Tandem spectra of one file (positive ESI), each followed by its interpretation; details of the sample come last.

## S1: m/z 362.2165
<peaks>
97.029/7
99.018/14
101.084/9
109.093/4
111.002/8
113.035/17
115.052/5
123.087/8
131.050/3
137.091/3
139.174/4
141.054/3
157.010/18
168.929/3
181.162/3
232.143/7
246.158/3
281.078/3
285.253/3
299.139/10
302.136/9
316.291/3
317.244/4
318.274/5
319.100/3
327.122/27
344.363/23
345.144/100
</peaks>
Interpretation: Composition C17H32NO7+; not identified further. A better scan would help confirm this. Some main peaks are unassigned, so the spectrum may be mixed. Observed at 1.0 min.

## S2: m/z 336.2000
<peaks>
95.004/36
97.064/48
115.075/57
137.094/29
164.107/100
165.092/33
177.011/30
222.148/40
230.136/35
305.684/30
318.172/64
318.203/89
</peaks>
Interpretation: Tentative composition C15H30NO7+. Another ion of the same compound would help confirm this. Observed at 0.8 min.

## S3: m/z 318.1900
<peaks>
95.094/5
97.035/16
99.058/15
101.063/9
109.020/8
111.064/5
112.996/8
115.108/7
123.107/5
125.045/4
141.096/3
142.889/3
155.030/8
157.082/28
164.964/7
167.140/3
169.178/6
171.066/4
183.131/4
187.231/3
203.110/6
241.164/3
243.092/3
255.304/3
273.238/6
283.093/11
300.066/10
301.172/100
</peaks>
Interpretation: Composition C15H28NO6+; not identified further. A better scan would help confirm this. Some main peaks are unassigned, so the spectrum may be mixed. Observed at 1.1 min.

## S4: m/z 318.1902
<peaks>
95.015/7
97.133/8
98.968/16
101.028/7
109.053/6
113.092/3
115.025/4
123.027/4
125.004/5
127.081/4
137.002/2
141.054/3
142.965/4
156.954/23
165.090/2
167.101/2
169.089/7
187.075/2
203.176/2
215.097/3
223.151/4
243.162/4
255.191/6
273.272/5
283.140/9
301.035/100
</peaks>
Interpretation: Composition C15H28NO6+; not identified further. A better scan would help confirm this. Some main peaks are unassigned, so the spectrum may be mixed. Observed at 0.5 min.

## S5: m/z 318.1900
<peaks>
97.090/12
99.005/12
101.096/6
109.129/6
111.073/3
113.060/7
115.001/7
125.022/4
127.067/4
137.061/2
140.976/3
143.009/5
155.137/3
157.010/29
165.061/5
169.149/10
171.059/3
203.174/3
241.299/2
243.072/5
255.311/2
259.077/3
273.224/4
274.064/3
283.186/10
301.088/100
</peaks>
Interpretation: Composition C15H28NO6+; not identified further. A better scan would help confirm this. Some main peaks are unassigned, so the spectrum may be mixed. Observed at 0.9 min.

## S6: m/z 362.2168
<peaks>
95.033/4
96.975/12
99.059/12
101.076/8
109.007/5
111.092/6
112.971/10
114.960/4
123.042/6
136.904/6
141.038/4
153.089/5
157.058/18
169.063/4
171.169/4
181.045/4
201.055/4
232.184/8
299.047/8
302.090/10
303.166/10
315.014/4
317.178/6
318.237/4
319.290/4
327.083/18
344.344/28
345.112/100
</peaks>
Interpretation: Composition C17H32NO7+; not identified further. A better scan would help confirm this. Some main peaks are unassigned, so the spectrum may be mixed. Observed at 0.1 min.

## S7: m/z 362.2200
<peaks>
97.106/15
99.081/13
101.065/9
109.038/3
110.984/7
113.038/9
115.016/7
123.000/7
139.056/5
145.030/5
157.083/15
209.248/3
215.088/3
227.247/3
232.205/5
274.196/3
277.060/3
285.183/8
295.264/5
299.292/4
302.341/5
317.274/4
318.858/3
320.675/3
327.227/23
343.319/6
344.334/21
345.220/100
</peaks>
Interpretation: By mass alone: 113.038 C9H5+, 99.081 C6H11O+. Observed at 0.8 min.

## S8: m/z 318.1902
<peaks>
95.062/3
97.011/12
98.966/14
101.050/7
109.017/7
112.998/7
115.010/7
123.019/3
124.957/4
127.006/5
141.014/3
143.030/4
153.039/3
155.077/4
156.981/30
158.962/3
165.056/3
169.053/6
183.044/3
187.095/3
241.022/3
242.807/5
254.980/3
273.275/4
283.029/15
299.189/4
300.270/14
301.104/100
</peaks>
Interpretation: Composition C15H28NO6+; not identified further. A better scan would help confirm this. Some main peaks are unassigned, so the spectrum may be mixed. Observed at 0.1 min.

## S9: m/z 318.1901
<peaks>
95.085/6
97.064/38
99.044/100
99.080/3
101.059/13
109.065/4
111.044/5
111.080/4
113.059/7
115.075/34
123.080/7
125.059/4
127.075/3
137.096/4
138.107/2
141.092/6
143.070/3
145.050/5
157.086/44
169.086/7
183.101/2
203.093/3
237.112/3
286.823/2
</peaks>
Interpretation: C15H28NO6+; most likely C15H24O6 as [M+NH4]+. No structure assigned. Estimated probability 0.87. Observed at 0.3 min.
Assigned peaks: m/z 95.085 C7H11+ | m/z 97.064 C6H9O+ | m/z 99.044 C5H7O2+ | m/z 101.059 C5H9O2+ | m/z 111.044 C6H7O2+ | m/z 113.059 C6H9O2+ | m/z 115.075 C6H11O2+ | m/z 123.080 C8H11O+ | m/z 137.096 C9H13O+ | m/z 141.092 C8H13O2+ | m/z 145.050 C6H9O4+ | m/z 157.086 C8H13O3+ | m/z 169.086 C9H13O3+
Structure candidates for C15H24O6 [M+NH4]+, most likely first: CC=COC1C(C2COC(C)(C)O2)OC2OC(C)(C)OC21, p=11% | not listed, p=89%

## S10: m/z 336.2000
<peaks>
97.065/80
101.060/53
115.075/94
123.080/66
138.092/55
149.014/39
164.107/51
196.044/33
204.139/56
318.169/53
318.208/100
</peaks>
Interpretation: Tentative composition C15H30NO7+. Another ion of the same compound would help confirm this. Estimated probability 0.59. Observed at 1.1 min.
Assigned peaks: m/z 97.065 C6H9O+ | m/z 101.060 C5H9O2+ | m/z 115.075 C6H11O2+ | m/z 123.080 C8H11O+ | m/z 138.092 C8H12NO+ | m/z 164.107 C10H14NO+ | m/z 204.139 C13H18NO+

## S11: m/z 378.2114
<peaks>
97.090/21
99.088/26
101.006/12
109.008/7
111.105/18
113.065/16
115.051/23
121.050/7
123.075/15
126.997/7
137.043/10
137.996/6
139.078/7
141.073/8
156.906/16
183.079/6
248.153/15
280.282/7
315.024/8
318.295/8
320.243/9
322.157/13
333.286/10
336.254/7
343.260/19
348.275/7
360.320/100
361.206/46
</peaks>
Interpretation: Tentative composition C17H32NO8+. A better scan would help confirm this. Some main peaks are unassigned, so the spectrum may be mixed. Observed at 0.9 min.

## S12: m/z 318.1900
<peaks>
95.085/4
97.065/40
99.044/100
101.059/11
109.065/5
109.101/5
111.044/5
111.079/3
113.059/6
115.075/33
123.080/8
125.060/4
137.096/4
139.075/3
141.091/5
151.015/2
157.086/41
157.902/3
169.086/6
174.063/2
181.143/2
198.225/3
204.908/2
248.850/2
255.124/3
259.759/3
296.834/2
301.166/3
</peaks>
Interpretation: C15H28NO6+; most likely C15H24O6 as [M+NH4]+. No structure assigned. Estimated probability 0.87. Observed at 0.9 min.
Assigned peaks: m/z 95.085 C7H11+ | m/z 97.065 C6H9O+ | m/z 99.044 C5H7O2+ | m/z 101.059 C5H9O2+ | m/z 109.065 C7H9O+ | m/z 109.101 C8H13+ | m/z 111.044 C6H7O2+ | m/z 113.059 C6H9O2+ | m/z 115.075 C6H11O2+ | m/z 123.080 C8H11O+ | m/z 137.096 C9H13O+ | m/z 141.091 C8H13O2+ | m/z 157.086 C8H13O3+ | m/z 169.086 C9H13O3+
Structure candidates for C15H24O6 [M+NH4]+, most likely first: CC=COC1C(C2COC(C)(C)O2)OC2OC(C)(C)OC21, p=11% | not listed, p=89%

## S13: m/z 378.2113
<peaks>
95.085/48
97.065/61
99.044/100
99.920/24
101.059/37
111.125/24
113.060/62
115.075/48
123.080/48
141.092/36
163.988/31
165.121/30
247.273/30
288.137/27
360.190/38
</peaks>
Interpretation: Tentative composition C17H32NO8+. A better scan would help confirm this. Estimated probability 0.65. Observed at 0.5 min.
Assigned peaks: m/z 95.085 C7H11+ | m/z 97.065 C6H9O+ | m/z 99.044 C5H7O2+ | m/z 101.059 C5H9O2+ | m/z 113.060 C6H9O2+ | m/z 115.075 C6H11O2+ | m/z 123.080 C8H11O+ | m/z 141.092 C8H13O2+ | m/z 288.137 C17H20O4+•

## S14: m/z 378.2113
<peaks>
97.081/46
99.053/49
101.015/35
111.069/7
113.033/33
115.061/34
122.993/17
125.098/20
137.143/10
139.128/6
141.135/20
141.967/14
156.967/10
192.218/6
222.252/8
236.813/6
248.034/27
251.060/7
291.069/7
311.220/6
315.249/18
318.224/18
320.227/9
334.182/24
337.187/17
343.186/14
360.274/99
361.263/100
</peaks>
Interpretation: Tentative composition C17H32NO8+. A better scan would help confirm this. Some main peaks are unassigned, so the spectrum may be mixed. Observed at 0.7 min.

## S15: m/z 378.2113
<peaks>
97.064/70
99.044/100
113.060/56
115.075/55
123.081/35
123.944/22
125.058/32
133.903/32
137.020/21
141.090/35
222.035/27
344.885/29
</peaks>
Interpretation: Tentative composition C17H32NO8+. A better scan would help confirm this. Estimated probability 0.70. Observed at 0.7 min.
Assigned peaks: m/z 97.064 C6H9O+ | m/z 99.044 C5H7O2+ | m/z 113.060 C6H9O2+ | m/z 115.075 C6H11O2+ | m/z 123.081 C8H11O+ | m/z 141.090 C8H13O2+

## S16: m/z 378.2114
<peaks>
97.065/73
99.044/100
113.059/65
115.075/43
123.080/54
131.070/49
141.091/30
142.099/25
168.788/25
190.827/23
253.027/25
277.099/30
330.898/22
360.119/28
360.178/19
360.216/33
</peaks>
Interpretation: C17H32NO8+; most likely C17H28O8 as [M+NH4]+. No structure assigned. A better scan would help confirm this. Estimated probability 0.83. Observed at 1.2 min.
Assigned peaks: m/z 97.065 C6H9O+ | m/z 99.044 C5H7O2+ | m/z 113.059 C6H9O2+ | m/z 115.075 C6H11O2+ | m/z 123.080 C8H11O+ | m/z 131.070 C6H11O3+ | m/z 141.091 C8H13O2+ | m/z 360.178 C17H28O8+•
Structure candidates for C17H28O8 [M+NH4]+, most likely first: C(OCC(COCC1CO1)(COCC1CO1)COCC1CO1)C1CO1, p=30% | CCC(=O)OCC(COC(=O)CC)(COC(=O)CC)COC(=O)CC, p=4% | not listed, p=66%

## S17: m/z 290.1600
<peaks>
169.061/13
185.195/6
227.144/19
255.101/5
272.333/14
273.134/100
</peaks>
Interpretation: C13H24NO6+; most likely C13H20O6 as [M+NH4]+. No structure assigned. A better scan would help confirm this. Estimated probability 0.86. Observed at 0.6 min.
Assigned peaks: m/z 273.134 C13H21O6+ (loss of NH3)
Structure candidates for C13H20O6 [M+NH4]+, most likely first: 6,8-dioxotridecanedioic acid, O=C(O)CCCCC(=O)CC(=O)CCCCC(=O)O, p=4% | CCC1CC(=O)OC(C)CC(=O)OC(C)CC(=O)O1, p=3% | CC(C)(CC(=O)CC(=O)CC(C)(C)C(=O)O)C(=O)O (in silico), p=3% | not listed, p=90%

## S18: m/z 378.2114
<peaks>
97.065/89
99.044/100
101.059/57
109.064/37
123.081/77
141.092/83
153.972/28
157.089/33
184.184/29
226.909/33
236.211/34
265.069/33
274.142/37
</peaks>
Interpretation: Tentative composition C17H32NO8+. The call may need more than this one scan. Estimated probability 0.65. Observed at 0.9 min.
Assigned peaks: m/z 97.065 C6H9O+ | m/z 99.044 C5H7O2+ | m/z 101.059 C5H9O2+ | m/z 109.064 C7H9O+ | m/z 123.081 C8H11O+ | m/z 141.092 C8H13O2+ | m/z 157.089 C11H11N+•

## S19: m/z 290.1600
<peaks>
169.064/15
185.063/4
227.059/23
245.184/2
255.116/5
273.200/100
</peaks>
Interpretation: Composition C13H24NO6+; not identified further. A better scan would help confirm this. Some main peaks are unassigned, so the spectrum may be mixed. Observed at 0.4 min.

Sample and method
Mass spectrometer: LTQ Velos ETD
Run type: blank
Method: LC-MS/MS lipidomics, positive mode
Project: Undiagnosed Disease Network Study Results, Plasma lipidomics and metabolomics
